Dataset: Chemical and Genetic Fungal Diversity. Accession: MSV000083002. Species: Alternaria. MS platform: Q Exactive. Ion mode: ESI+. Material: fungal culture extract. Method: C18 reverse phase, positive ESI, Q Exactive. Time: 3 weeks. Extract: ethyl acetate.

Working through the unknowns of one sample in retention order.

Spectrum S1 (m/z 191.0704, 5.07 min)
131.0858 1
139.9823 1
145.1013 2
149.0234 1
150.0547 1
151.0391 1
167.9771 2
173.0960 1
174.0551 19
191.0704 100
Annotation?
Ion formula probably C11H11O3+. This scan alone may not settle the call.

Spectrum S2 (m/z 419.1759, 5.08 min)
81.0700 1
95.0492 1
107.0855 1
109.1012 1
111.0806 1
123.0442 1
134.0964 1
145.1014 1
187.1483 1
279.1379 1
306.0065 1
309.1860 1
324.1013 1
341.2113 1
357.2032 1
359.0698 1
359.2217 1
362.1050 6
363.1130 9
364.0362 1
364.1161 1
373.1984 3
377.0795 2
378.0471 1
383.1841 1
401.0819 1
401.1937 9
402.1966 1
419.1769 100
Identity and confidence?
Neutral losses: C4H8 to 363.1130. Low-mass fragments fit 145.1014 C11H13+, 134.0964 C9H12N+, 123.0442 C7H7O2+, 111.0806 C7H11O+, 109.1012 C8H13+, 107.0855 C8H11+, 95.0492 C6H7O+, 81.0700 C6H9+.

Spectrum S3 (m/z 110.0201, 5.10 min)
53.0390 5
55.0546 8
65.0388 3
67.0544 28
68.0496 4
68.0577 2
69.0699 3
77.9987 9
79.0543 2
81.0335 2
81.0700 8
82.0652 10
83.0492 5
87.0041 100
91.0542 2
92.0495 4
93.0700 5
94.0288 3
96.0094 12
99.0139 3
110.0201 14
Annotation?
Unknown.

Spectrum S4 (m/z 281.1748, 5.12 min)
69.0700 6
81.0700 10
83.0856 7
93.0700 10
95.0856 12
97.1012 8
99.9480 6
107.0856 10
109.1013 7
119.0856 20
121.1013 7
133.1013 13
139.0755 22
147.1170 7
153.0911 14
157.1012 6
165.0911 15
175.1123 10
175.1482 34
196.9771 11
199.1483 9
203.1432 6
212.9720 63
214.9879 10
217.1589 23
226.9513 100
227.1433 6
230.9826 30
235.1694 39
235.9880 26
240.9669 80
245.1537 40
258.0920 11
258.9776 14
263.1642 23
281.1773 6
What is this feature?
Ion C16H25O4+, likely [M+H]+ of C16H24O4; structure open. Much of the strong signal is not assigned to this ion.

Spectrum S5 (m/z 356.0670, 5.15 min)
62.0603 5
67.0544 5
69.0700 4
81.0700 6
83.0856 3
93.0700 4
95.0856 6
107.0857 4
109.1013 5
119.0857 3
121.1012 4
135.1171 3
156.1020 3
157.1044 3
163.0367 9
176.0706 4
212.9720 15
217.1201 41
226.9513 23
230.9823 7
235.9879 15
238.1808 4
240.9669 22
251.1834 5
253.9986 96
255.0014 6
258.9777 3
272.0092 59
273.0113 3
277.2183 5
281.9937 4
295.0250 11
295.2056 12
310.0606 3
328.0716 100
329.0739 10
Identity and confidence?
Neutral losses: CO to 328.0716. Low-mass fragments fit 109.1013 C8H13+, 95.0856 C7H11+, 81.0700 C6H9+.

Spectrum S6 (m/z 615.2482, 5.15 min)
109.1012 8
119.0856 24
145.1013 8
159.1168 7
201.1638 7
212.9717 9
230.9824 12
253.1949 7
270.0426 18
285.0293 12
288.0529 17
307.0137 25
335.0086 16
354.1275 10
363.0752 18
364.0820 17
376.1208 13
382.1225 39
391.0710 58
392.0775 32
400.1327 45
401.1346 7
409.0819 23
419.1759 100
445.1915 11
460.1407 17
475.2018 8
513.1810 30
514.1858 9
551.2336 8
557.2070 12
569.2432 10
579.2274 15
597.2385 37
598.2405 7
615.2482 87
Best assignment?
Formula candidates: C30H39N4O8S+ 0.35. Neutral losses: H2O to 597.2385, 2 H2O to 579.2274, CH2O2 to 569.2432. Low-mass fragments fit 159.1168 C12H15+, 145.1013 C11H13+, 119.0856 C9H11+, 109.1012 C8H13+.

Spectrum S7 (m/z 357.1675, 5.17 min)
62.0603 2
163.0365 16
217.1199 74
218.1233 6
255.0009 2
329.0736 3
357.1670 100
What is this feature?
Ion C19H26NaO5+, likely [M+Na]+ of C19H26O5; structure open.
Assigned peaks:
  163.0365: C7H8NaO3+
  217.1199: C12H18NaO2+
  357.1670: C19H26NaO5+ (precursor)

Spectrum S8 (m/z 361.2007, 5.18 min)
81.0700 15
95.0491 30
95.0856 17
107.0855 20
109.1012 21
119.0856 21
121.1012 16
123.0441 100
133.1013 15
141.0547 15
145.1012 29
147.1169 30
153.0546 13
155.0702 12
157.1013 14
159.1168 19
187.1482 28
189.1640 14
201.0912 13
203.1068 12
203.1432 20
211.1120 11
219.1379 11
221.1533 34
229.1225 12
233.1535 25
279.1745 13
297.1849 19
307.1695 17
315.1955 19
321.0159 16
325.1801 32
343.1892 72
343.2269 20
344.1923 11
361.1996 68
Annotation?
Ion C21H29O5+, likely [M+H]+ of C21H28O5; structure open. Class: Prenol lipids.
Assigned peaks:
  81.0700: C6H9+
  95.0491: C6H7O+
  95.0856: C7H11+
  107.0855: C8H11+
  109.1012: C8H13+
  119.0856: C9H11+
  123.0441: C7H7O2+
  133.1013: C10H13+
  141.0547: C7H9O3+
  145.1012: C11H13+
  147.1169: C11H15+
  153.0546: C8H9O3+
  155.0702: C8H11O3+
  157.1013: C12H13+
  159.1168: C12H15+
  187.1482: C14H19+
  189.1640: C14H21+
  201.0912: C13H13O2+
  203.1068: C13H15O2+
  203.1432: C14H19O+
  211.1120: C15H15O+
  219.1379: C14H19O2+
  221.1533: C14H21O2+
  229.1225: C15H17O2+
  233.1535: C15H21O2+
  279.1745: C20H23O+ (loss of CH6O4)
  297.1849: C20H25O2+ (loss of CH2O2 + H2O)
  307.1695: C21H23O2+ (loss of 3 H2O)
  315.1955: C20H27O3+ (loss of CH2O2)
  325.1801: C21H25O3+ (loss of 2 H2O)
  361.1996: C21H29O5+ (precursor)

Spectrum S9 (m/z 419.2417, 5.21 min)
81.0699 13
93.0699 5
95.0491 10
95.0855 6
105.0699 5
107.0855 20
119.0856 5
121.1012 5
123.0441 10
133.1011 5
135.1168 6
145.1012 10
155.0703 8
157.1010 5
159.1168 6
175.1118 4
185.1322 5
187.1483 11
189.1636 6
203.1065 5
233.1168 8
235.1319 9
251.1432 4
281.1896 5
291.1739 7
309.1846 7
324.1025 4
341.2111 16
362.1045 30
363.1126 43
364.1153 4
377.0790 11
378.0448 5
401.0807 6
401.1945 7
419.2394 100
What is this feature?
Ion C22H36NaO6+, likely [M+Na]+ of C22H36O6; structure open. This scan alone may not settle the call.
Assigned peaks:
  81.0699: C6H9+
  93.0699: C7H9+
  95.0491: C6H7O+
  95.0855: C7H11+
  105.0699: C8H9+
  107.0855: C8H11+
  119.0856: C9H11+
  123.0441: C7H7O2+
  133.1011: C10H13+
  135.1168: C10H15+
  145.1012: C11H13+
  155.0703: C8H11O3+
  157.1010: C12H13+
  159.1168: C12H15+
  175.1118: C12H15O+
  185.1322: C14H17+
  187.1483: C14H19+
  189.1636: C14H21+
  203.1065: C13H15O2+
  233.1168: C14H17O3+
  281.1896: C20H25O+
  291.1739: C21H23O+
  309.1846: C21H25O2+
  341.2111: C22H29O3+ (loss of H7NaO3)
  419.2394: C22H36NaO6+ (precursor)

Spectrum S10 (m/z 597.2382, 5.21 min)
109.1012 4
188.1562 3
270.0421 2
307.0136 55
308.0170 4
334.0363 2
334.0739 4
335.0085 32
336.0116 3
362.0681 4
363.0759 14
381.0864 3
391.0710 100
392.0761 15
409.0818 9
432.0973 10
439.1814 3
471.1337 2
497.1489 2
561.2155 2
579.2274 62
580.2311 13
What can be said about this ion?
Formula candidates: C30H37N4O7S+ 0.19. Neutral losses: H2O to 579.2274.

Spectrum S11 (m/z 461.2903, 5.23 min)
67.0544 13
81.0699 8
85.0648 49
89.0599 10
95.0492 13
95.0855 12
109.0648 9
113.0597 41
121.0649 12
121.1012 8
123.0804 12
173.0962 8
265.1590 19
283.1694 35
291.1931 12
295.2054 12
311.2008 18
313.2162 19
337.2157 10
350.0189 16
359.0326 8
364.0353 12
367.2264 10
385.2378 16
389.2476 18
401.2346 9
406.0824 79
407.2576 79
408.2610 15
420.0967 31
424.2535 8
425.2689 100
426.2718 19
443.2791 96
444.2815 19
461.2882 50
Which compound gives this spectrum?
Ion C27H41O6+, likely [M+H]+ of C27H40O6; structure open.
Assigned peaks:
  67.0544: C5H7+
  81.0699: C6H9+
  85.0648: C5H9O+
  95.0492: C6H7O+
  95.0855: C7H11+
  109.0648: C7H9O+
  113.0597: C6H9O2+
  121.0649: C8H9O+
  123.0804: C8H11O+
  173.0962: C12H13O+
  283.1694: C19H23O2+
  295.2054: C21H27O+
  311.2008: C21H27O2+
  313.2162: C21H29O2+
  367.2264: C24H31O3+ (loss of C3H10O3)
  385.2378: C24H33O4+ (loss of C3H8O2)
  389.2476: C27H33O2+ (loss of H8O4)
  407.2576: C27H35O3+ (loss of 3 H2O)
  425.2689: C27H37O4+ (loss of 2 H2O)
  443.2791: C27H39O5+ (loss of H2O)
  461.2882: C27H41O6+ (precursor)

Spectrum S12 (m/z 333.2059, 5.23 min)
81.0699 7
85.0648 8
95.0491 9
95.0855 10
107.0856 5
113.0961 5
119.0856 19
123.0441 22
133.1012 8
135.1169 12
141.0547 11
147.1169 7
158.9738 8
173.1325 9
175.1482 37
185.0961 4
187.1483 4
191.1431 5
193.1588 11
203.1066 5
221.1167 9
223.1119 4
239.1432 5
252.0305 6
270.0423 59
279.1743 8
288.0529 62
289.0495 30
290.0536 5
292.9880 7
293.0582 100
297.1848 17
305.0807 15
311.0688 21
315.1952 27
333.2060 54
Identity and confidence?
Ion C20H29O4+, likely [M+H]+ of C20H28O4; structure open.

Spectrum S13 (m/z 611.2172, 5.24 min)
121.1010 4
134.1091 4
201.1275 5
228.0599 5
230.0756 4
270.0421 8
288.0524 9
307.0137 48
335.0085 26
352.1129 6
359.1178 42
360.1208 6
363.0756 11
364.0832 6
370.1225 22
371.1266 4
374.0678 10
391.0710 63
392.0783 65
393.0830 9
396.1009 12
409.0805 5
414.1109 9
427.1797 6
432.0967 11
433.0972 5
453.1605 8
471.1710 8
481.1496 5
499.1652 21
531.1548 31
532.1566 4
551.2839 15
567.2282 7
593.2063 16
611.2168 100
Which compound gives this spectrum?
Formula candidates: C38H31N2O6+ 0.32; C30H35N4O8S+ 0.10. Neutral losses: H2O to 593.2063, CO2 to 567.2282.

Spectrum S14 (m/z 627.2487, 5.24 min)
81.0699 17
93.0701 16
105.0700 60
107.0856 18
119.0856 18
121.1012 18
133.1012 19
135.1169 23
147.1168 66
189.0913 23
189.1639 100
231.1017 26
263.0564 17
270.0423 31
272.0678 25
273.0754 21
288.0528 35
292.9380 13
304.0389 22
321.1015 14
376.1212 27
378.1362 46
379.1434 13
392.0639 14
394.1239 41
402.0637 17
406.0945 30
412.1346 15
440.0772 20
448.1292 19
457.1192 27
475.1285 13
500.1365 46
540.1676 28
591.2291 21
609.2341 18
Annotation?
Formula candidates: C39H35N2O6+ 0.27. Neutral losses: 2 H2O to 591.2291. Low-mass fragments fit 147.1168 C11H15+, 135.1169 C10H15+, 133.1012 C10H13+, 119.0856 C9H11+, 107.0856 C8H11+, 105.0700 C8H9+, 93.0701 C7H9+, 81.0699 C6H9+.

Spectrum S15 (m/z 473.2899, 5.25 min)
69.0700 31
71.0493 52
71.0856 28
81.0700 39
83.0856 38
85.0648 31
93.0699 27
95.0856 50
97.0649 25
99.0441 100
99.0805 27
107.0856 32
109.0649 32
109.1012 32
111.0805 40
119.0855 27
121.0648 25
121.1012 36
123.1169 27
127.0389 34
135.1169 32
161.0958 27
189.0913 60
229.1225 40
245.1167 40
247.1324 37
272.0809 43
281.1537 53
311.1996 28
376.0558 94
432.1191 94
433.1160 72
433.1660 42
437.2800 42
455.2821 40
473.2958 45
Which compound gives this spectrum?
Ion formula probably C28H41O6+.
Assigned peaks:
  69.0700: C5H9+
  71.0493: C4H7O+
  71.0856: C5H11+
  81.0700: C6H9+
  83.0856: C6H11+
  85.0648: C5H9O+
  93.0699: C7H9+
  95.0856: C7H11+
  97.0649: C6H9O+
  99.0441: C5H7O2+
  99.0805: C6H11O+
  107.0856: C8H11+
  109.0649: C7H9O+
  109.1012: C8H13+
  111.0805: C7H11O+
  119.0855: C9H11+
  121.0648: C8H9O+
  123.1169: C9H15+
  127.0389: C6H7O3+
  135.1169: C10H15+
  161.0958: C11H13O+
  189.0913: C12H13O2+
  229.1225: C15H17O2+
  245.1167: C15H17O3+
  247.1324: C15H19O3+
  281.1537: C19H21O2+

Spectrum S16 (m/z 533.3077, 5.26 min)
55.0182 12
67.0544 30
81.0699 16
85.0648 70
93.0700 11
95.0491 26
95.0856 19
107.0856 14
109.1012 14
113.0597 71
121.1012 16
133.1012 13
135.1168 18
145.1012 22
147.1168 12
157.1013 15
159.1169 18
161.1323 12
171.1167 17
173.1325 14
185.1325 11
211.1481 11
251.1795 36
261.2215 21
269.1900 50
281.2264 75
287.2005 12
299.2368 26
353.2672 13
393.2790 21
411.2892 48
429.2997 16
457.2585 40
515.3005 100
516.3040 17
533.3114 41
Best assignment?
Low-mass fragments fit 173.1325 C13H17+, 171.1167 C13H15+, 161.1323 C12H17+, 159.1169 C12H15+, 157.1013 C12H13+, 147.1168 C11H15+, 145.1012 C11H13+, 135.1168 C10H15+, 133.1012 C10H13+, 113.0597 C6H9O2+, 109.1012 C8H13+, 107.0856 C8H11+, 95.0856 C7H11+, 95.0491 C6H7O+, 93.0700 C7H9+, 85.0648 C5H9O+, 81.0699 C6H9+, 67.0544 C5H7+, 55.0182 C3H3O+.
